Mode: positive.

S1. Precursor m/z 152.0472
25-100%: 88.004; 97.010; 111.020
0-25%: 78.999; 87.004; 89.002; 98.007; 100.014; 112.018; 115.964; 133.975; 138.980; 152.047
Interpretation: Tentative composition C6H11KNO+. This ion alone may not settle the call. Much of the strong signal is not assigned to this ion. Retention time: 8.5 min.

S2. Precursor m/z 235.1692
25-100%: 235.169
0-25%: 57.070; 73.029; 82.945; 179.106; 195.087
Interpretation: C15H23O2+; most likely C15H22O2 as [M+H]+. No structure assigned. Confidence 0.87. Retention time: 8.5 min.
Peak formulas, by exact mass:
- 235.169 = C15H23O2+ (precursor)
- 179.106 = C11H15O2+
- 73.029 = C3H5O2+
- 57.070 = C4H9+
Chance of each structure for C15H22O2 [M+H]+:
- 3,5-Ditert-butyl-4-hydroxybenzaldehyde, CC(C)(C)c1cc(C=O)cc(C(C)(C)C)c1O (37%)
- 3,5-Di-tert-butylsalicylaldehyde, CC(C)(C)c1cc(C=O)c(O)c(C(C)(C)C)c1 (7%)
- other (56%)

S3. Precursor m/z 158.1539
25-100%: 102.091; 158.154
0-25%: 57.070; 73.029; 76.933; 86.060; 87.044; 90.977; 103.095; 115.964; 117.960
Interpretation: Tentative composition C9H20NO+. Confidence 0.66. Retention time: 8.6 min.
Peak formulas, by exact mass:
- 158.154 = C9H20NO+ (precursor)
- 102.091 = C5H12NO+
- 86.060 = C4H8NO+
- 57.070 = C4H9+

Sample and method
Instrument: Q Exactive
Run details: method: C18 RP-UHPLC, positive mode, Q Exactive; run type: blank
Study: FOOD Project - Baby Formula
